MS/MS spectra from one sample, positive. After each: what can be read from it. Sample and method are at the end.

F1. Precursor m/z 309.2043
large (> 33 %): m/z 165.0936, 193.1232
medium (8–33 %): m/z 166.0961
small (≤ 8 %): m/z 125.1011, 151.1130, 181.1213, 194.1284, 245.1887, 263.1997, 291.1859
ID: Best ion formula, uncertain: C18H29O4+. This scan alone may not settle the call. Much of the strong signal is not assigned to this ion. Retention 358 s.

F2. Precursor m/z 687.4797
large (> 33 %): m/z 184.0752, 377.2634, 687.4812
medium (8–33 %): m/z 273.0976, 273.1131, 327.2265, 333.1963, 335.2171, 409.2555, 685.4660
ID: Formula candidates: C33H73N2O8P2+ (100% of fragment height). Retention 467 s.

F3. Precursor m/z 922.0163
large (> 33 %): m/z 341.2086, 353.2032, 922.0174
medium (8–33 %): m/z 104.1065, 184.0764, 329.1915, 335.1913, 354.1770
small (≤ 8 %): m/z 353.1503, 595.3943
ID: Low-mass fragments fit 104.1065 C5H14NO+. Retention 362 s.

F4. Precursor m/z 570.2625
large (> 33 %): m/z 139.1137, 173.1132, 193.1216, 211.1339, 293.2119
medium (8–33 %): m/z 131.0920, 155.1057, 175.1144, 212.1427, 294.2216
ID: Unknown. Retention 247 s.

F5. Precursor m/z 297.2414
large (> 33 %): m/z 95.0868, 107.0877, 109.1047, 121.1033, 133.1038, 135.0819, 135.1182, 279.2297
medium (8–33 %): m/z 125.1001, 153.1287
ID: Ion formula C18H33O3+; adduct and structure open. Much of the strong signal is not assigned to this ion. Retention 305 s.

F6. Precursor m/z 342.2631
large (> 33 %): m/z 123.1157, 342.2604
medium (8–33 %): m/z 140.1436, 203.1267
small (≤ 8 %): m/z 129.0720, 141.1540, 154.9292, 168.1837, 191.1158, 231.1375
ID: Best ion formula, uncertain: C19H36NO4+. This scan alone may not settle the call. Retention 239 s.
Assigned peaks: 123.1157: C9H15+ | 140.1436: C9H18N+ | 203.1267: C10H19O4+ | 342.2604: precursor

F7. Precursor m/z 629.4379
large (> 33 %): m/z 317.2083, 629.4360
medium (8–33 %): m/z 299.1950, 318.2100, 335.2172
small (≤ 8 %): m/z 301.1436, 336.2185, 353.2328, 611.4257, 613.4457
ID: C36H62NaO7+; most likely C36H62O7 as [M+Na]+. No structure assigned. Retention 430 s.
Assigned peaks: 299.1950: C18H28NaO2+ | 335.2172: C18H32NaO4+ | 611.4257: C36H60NaO6+ (loss of H2O) | 629.4360: precursor

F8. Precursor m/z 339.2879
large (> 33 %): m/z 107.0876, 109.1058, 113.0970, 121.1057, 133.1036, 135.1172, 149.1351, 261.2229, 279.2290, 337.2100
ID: Best ion formula, uncertain: C21H39O3+. Much of the strong signal is not assigned to this ion. Retention 379 s.

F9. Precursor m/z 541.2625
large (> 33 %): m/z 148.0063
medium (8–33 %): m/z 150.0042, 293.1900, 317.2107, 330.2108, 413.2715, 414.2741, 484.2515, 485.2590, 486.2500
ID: Ion formula C27H41O11+; adduct and structure open. This scan alone may not settle the call. Much of the strong signal is not assigned to this ion. Retention 216 s.

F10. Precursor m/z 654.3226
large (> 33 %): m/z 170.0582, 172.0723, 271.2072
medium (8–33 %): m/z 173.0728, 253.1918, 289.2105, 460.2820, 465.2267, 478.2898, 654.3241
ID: Formula candidates: C29H53NO13P+ (96% of fragment height). Retention 211 s.

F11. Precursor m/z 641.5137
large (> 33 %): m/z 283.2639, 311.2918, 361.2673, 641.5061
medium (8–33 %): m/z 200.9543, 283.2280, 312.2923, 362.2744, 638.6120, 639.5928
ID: Best ion formula, uncertain: C41H69O5+. This scan alone may not settle the call. Much of the strong signal is not assigned to this ion. Retention 574 s.

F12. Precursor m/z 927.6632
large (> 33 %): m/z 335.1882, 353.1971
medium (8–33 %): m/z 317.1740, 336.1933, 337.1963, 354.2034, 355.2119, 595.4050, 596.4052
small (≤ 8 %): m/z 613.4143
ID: Best ion formula, uncertain: C54H91N2O10+. This ion alone may not settle the call. Retention 368 s.
Assigned peaks: 353.1971: C19H29O6+ | 355.2119: C19H31O6+

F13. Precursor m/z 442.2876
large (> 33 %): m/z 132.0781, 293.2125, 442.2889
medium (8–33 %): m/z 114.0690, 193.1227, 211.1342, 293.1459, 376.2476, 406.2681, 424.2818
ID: Precursor loses H2O to 424.2818, 2 H2O to 406.2681. Retention 244 s.

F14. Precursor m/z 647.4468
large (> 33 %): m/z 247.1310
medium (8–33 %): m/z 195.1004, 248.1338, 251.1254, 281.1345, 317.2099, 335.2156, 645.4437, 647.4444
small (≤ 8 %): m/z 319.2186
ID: Best ion formula, uncertain: C36H64NaO8+. This ion alone may not settle the call. Retention 429 s.
Assigned peaks: 335.2156: C18H32NaO4+ | 647.4444: precursor

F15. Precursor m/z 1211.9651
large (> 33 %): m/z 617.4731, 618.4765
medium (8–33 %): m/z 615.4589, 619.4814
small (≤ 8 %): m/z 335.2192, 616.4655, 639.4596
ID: Best ion formula, uncertain: C72H132NaO12+. This ion alone may not settle the call. Much of the strong signal is not assigned to this ion. Retention 500 s.

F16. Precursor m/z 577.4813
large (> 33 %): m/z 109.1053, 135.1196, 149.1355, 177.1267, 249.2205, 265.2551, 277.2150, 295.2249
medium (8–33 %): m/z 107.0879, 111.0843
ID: Best ion formula, uncertain: C36H65O5+. Retention 514 s.
Assigned peaks: 177.1267: C12H17O+ | 249.2205: C17H29O+ | 265.2551: C18H33O+ | 277.2150: C18H29O2+ | 295.2249: C18H31O3+

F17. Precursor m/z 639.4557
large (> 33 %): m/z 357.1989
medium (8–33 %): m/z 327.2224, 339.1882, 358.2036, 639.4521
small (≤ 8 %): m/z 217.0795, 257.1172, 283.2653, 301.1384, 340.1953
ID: Formula candidates: C35H63N2O8+ (92% of fragment height). Retention 500 s.

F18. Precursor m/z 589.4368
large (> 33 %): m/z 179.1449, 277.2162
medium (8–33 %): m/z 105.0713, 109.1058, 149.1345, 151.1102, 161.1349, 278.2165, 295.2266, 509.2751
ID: No confident match or formula. Retention 431 s.

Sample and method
Source given for the study: animalia
Instrument: maXis
Preparation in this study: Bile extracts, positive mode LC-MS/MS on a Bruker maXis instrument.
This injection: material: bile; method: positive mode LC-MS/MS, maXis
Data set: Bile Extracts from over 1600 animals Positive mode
Tags: Bile Acids, Animals, Bile Salts
Accession: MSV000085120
